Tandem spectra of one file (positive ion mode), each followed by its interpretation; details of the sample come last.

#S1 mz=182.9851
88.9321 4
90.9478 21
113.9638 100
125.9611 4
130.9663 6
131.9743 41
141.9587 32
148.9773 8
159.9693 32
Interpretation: Reads as inorganic or metal-containing ion. RT 231 s.

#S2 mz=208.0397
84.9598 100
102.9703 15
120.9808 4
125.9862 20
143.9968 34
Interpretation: Reads as calcium adduct ion (CaC7H10N3O2+). RT 240 s.

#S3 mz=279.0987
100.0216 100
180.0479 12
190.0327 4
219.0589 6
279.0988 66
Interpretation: Composition C16H16NaO3+; not identified further. Another ion of the same compound would help confirm this. Much of the strong signal is not assigned to this ion. RT 244 s.

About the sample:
The study covers: Pseudomonas, Bacillus
Acquired on: Q Exactive
Run details: medium: LB; time: 96 hours
Data set: Pseud Bac timecourse
